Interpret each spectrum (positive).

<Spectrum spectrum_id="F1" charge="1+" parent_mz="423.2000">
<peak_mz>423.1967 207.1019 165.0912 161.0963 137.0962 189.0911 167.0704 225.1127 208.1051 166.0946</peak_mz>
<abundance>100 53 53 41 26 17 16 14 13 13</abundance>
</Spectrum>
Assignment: Candidate ion formulas, none certain: C17H31N2O10+, score 0.14. RT 2.4 min.

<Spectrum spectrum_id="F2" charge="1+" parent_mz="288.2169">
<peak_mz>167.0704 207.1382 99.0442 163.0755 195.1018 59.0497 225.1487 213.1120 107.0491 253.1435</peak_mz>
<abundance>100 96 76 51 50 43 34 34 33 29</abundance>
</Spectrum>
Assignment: C15H30NO4+; most likely C15H26O4 as [M+NH4]+. No structure assigned. A better scan would help confirm this. Confidence 0.75. RT 2.3 min.

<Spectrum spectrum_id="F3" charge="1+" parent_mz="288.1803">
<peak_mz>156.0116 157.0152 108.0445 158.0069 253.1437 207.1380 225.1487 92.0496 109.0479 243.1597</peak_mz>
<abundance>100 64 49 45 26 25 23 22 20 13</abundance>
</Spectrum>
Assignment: Precursor loses H2O + NH3 to 253.1437, CH3NO to 243.1597. Composition C14H26NO5+; not identified further. A better scan would help confirm this. RT 2.4 min.

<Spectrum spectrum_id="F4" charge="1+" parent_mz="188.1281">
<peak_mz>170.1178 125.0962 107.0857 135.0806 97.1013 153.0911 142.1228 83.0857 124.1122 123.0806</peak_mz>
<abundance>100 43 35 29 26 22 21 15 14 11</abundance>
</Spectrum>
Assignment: Precursor loses H2O to 170.1178, H2O + NH3 to 153.0911, CH2O2 to 142.1228, CH2O2 + H2O to 124.1122. Tentatively 9-amino-9-oxononanoic acid, NC(=O)CCCCCCCC(=O)O (C9H17NO3, [M+H]+). Confidence 0.52. RT 2.2 min.
Ranked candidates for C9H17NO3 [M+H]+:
- 0.52 9-amino-9-oxononanoic acid, NC(=O)CCCCCCCC(=O)O
- 0.07 8-amino-7-oxononanoic acid, CC(N)C(=O)CCCCCC(=O)O
- 0.05 8-amino-2-methyl-8-oxooctanoic acid, CC(CCCCCC(N)=O)C(=O)O
- 0.36 other

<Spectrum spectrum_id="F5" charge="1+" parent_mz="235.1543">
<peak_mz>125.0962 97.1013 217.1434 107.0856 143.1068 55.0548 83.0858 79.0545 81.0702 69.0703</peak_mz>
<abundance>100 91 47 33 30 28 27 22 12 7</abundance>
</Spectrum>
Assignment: Precursor loses H2O to 217.1434. Peaks explained: 217.1434 C11H21O4+, 107.0856 C8H11+, 97.1013 C7H13+. Tentatively the lipid MG 8:0;O (C11H22O5, [M+H]+). Confidence 0.76. RT 2.3 min.

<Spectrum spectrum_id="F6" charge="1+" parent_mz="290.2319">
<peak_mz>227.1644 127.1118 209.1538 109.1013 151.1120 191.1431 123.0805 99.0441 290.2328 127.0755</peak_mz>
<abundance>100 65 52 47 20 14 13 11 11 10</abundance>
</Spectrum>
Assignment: Fragments: 227.1644 C13H23O3+, 209.1538 C13H21O2+, 127.1118 C8H15O+. C15H32NO4+; most likely C15H28O4 as [M+NH4]+. No structure assigned. Confidence 0.86. RT 2.5 min.

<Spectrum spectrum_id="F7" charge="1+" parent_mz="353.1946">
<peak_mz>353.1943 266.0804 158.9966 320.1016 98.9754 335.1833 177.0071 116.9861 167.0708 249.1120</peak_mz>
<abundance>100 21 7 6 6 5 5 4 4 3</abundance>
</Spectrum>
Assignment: Precursor loses H2O to 335.1833. Tentative composition C17H30NaO6+. A better scan would help confirm this. RT 2.3 min.

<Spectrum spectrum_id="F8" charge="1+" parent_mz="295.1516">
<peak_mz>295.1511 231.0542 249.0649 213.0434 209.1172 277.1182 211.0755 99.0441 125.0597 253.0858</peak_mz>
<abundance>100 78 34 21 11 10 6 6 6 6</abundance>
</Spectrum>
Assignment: Tentative composition C14H24NaO5+. A better scan would help confirm this. Some main peaks are unassigned, so the spectrum may be mixed. RT 2.3 min.

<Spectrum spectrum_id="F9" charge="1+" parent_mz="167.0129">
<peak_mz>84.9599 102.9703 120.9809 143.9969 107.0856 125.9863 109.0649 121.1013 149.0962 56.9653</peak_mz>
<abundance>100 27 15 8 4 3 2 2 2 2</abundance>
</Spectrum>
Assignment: Reads as inorganic or metal-containing ion. Confidence 0.80. RT 2.4 min.

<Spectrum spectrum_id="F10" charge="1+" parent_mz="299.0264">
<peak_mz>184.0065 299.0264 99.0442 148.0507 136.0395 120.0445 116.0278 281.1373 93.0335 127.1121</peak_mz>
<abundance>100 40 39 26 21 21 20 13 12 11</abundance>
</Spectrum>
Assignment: C10H11N4O3S2+; most likely C10H10N4O3S2 as [M+H]+. No structure assigned. Likely class: Benzene and substituted derivatives. Confidence 0.88. RT 2.4 min.
Ranked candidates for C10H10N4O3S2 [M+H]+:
- 0.15 Cc1nnc(NS(=O)(=O)c2ccc(NC=O)cc2)s1 (in silico)
- 0.85 other

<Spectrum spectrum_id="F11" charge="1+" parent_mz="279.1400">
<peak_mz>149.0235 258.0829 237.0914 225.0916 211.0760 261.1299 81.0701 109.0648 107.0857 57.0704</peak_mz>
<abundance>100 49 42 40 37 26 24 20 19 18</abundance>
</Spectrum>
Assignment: Precursor loses H2O to 261.1299. Low-mass fragments fit 107.0857 C8H11+, 81.0701 C6H9+, 57.0704 C4H9+. RT 2.5 min.

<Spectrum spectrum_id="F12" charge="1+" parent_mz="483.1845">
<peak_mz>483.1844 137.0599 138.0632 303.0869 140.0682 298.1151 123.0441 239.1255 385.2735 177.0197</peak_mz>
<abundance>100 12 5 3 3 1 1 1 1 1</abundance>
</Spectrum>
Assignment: C21H32NaO11+; most likely C21H32O11 as [M+Na]+. No structure assigned. A better scan would help confirm this. Confidence 0.91. RT 2.2 min.

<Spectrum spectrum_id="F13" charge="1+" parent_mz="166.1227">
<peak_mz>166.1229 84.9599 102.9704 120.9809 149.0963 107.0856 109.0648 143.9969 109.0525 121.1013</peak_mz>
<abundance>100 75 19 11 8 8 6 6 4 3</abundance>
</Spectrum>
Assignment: Precursor loses NH3 to 149.0963. Composition C10H16NO+; not identified further. Some main peaks are unassigned, so the spectrum may be mixed. RT 2.3 min.

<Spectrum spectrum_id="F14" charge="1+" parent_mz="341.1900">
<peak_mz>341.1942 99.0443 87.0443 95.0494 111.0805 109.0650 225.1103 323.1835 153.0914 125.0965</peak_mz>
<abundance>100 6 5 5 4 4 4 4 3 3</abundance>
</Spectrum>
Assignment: Low-mass fragments fit 87.0443 C4H7O2+. RT 2.2 min.

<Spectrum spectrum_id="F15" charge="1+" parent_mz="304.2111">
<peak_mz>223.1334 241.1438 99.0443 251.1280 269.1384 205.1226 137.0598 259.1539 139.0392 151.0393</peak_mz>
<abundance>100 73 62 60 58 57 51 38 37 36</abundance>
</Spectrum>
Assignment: Precursor loses C2H7N to 259.1539. Tentative composition C15H30NO5+. A better scan would help confirm this. Confidence 0.86. RT 2.1 min.

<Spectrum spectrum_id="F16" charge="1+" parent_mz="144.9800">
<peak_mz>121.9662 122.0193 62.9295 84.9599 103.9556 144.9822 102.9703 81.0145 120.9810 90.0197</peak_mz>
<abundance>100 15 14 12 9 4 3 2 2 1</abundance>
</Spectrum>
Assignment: Reads as inorganic or metal-containing ion. Confidence 0.80. RT 2.2 min.

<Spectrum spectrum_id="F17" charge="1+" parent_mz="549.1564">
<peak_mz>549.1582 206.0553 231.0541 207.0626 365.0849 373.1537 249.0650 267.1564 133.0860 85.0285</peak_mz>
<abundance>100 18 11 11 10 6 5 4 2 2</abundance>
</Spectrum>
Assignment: Tentative composition C24H30NaO13+. This spectrum alone may not be enough to confirm it. Confidence 0.63. RT 2.3 min.
Ranked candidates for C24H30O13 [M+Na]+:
- 0.10 COc1cc(C(=O)OCC2OC(Oc3cc(OC)c(OC)c(OC)c3)C(O)C(O)C2O)cc(OC)c1O
- 0.90 other

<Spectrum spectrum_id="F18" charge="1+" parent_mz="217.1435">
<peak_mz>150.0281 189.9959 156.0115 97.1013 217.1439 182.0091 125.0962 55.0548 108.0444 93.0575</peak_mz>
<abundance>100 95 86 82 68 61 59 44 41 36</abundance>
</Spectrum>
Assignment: Composition C11H21O4+; not identified further. Some main peaks are unassigned, so the spectrum may be mixed. RT 2.2 min.

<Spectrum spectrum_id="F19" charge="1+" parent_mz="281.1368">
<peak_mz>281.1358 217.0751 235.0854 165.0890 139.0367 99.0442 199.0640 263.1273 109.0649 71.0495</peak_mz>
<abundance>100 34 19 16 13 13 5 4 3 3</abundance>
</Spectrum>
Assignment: Precursor loses H2O to 263.1273. RT 2.4 min.

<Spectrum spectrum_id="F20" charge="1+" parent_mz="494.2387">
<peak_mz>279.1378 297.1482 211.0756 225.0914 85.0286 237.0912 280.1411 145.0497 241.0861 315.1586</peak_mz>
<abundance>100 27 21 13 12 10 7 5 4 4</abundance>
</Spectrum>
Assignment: Fragments: 297.1482 C19H21O3+, 225.0914 C15H13O2+, 211.0756 C14H11O2+, 85.0286 C4H5O2+. C25H36NO9+; most likely C25H32O9 as [M+NH4]+. No structure assigned. Some main peaks are unassigned, so the spectrum may be mixed. RT 2.3 min.

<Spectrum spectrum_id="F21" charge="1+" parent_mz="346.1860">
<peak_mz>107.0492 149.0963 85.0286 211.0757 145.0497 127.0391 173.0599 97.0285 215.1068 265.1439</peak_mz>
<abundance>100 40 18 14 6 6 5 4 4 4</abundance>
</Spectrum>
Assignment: Fragment formulas: 149.0963 C10H13O+, 107.0492 C7H7O+. Tentatively Rhododendrin, CC(CCc1ccc(O)cc1)OC1OC(CO)C(O)C(O)C1O or a related isomer (C16H24O7, [M+NH4]+). Likely class: Fatty Acyls. Confidence 0.69. RT 2.1 min.
Ranked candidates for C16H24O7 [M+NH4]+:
- 0.69 Rhododendrin, CC(CCc1ccc(O)cc1)OC1OC(CO)C(O)C(O)C1O
- 0.06 CC(O)CCc1ccc(OC2OC(CO)C(O)C(O)C2O)cc1
- 0.25 other

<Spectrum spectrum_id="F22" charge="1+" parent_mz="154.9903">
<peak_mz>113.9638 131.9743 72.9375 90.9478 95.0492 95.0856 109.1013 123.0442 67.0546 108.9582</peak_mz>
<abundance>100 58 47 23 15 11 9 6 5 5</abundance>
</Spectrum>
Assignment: Reads as inorganic or metal-containing ion. Confidence 0.80. RT 2.4 min.

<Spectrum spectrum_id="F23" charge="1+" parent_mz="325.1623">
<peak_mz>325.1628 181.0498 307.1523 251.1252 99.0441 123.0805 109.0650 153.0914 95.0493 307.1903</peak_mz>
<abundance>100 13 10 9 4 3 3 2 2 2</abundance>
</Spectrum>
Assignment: Precursor loses H2O to 307.1523. Peaks explained: 307.1523 C15H24NaO5+, 251.1252 C12H20NaO4+, 99.0441 C5H7O2+. C15H26NaO6+; most likely C15H26O6 as [M+Na]+. No structure assigned. Confidence 0.76. RT 2.2 min.

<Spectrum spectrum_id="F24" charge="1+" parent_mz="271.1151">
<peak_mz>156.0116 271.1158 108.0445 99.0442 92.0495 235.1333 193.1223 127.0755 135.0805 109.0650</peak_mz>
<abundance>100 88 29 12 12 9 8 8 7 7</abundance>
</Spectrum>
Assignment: Composition C11H20NaO6+; not identified further. This ion alone may not settle the call. Some main peaks are unassigned, so the spectrum may be mixed. RT 2.2 min.

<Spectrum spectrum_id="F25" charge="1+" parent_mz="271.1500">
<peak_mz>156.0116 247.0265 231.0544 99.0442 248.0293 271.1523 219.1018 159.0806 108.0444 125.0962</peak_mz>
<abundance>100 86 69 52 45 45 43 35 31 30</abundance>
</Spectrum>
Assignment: Not annotated. RT 2.3 min.

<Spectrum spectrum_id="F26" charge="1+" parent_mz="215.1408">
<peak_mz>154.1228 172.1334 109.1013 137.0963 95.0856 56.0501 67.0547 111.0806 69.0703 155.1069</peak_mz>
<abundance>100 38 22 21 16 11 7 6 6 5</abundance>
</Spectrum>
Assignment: Low-mass fragments fit 109.1013 C8H13+, 95.0856 C7H11+, 56.0501 C3H6N+. RT 2.2 min.

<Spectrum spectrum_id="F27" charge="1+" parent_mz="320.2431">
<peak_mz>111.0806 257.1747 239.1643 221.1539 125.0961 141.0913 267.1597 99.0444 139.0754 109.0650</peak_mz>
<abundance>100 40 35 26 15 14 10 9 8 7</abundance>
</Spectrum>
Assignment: C16H34NO5+; most likely C16H30O5 as [M+NH4]+. No structure assigned. Confidence 0.88. RT 2.2 min.

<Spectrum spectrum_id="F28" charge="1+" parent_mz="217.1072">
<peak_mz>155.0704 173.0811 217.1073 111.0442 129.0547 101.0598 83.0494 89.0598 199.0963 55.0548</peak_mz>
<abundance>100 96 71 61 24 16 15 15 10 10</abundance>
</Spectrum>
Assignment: Precursor loses H2O to 199.0963. Tentatively Lactone G (AA-DEG), O=C1CCCCC(=O)OCCOCCO1 (C10H16O5, [M+H]+). Confidence 0.62. RT 2.3 min.
Ranked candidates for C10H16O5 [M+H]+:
- 0.62 Lactone G (AA-DEG), O=C1CCCCC(=O)OCCOCCO1
- 0.38 other

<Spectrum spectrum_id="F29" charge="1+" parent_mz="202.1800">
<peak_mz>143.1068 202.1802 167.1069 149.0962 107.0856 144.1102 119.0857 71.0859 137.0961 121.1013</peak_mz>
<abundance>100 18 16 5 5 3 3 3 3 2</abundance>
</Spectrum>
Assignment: Precursor loses C3H9N to 143.1068. Main product ions: 143.1068 C8H15O2+, 107.0856 C8H11+. [M]+ of C11H24NO2, probably Hexanoylcholine, CCCCCC(=O)OCC[N+](C)(C)C. Confidence 0.72. RT 2.4 min.
Ranked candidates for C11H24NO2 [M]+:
- 0.72 Hexanoylcholine, CCCCCC(=O)OCC[N+](C)(C)C
- 0.28 other

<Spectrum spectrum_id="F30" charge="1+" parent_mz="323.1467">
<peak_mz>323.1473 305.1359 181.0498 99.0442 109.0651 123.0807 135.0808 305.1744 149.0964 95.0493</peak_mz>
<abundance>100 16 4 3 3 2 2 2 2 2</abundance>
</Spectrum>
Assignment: Precursor loses H2O to 305.1359. C15H24NaO6+; most likely C15H24O6 as [M+Na]+. No structure assigned. Confidence 0.84. RT 2.5 min.

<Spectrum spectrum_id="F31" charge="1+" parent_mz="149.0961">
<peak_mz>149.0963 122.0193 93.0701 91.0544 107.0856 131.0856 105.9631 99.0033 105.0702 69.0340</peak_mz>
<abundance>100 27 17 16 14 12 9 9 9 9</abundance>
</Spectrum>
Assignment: Precursor loses H2O to 131.0856, C2H2O to 107.0856. Composition C10H13O+; not identified further. Confidence 1.00. RT 2.4 min.

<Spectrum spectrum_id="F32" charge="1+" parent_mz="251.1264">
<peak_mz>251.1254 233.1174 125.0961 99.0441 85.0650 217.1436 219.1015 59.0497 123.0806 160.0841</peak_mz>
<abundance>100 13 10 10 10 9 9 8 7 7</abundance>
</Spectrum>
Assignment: Precursor loses CH4O to 219.1015. Candidate ion formulas, none certain: C14H19O4+, score 0.83. Top candidate: [M+H]+ of C14H18O4. Assuming C14H19O4+: fragments: 233.1174 C14H17O3+, 219.1015 C13H15O3+, 99.0441 C5H7O2+, 85.0650 C5H9O+. RT 2.3 min.

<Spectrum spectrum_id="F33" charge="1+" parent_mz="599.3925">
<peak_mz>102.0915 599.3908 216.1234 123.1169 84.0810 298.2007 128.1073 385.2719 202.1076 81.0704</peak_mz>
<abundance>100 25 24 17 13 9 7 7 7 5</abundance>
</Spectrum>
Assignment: Low-mass fragments fit 123.1169 C9H15+, 84.0810 C5H10N+, 81.0704 C6H9+. Candidate ion formulas, none certain: C31H55N2O9+, score 0.09. RT 2.2 min.

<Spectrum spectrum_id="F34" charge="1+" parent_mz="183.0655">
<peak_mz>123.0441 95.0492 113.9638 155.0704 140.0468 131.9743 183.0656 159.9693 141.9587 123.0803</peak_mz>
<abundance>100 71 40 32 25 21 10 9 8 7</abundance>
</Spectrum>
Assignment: Precursor loses CO to 155.0704, C2H4O2 to 123.0441. Main product ions: 155.0704 C8H11O3+, 123.0441 C7H7O2+, 95.0492 C6H7O+. [M+H]+ of C9H10O4, probably Syringaldehyde, COc1cc(C=O)cc(OC)c1O. Confidence 0.77. RT 2.2 min.
Ranked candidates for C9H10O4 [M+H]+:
- 0.77 Syringaldehyde, COc1cc(C=O)cc(OC)c1O
- 0.23 other

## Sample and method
Organism or sample type: Homo sapiens
Mass spectrometer: Q Exactive
Study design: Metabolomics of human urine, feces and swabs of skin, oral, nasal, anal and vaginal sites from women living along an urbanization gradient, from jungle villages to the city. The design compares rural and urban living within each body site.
Extract: ethanol-water (9:1)
Material: nasal cavity
Method: C18 positive ESI, Q Exactive
Clinical group: healthy
Study: Amerindians UrbanizationGradient
Repository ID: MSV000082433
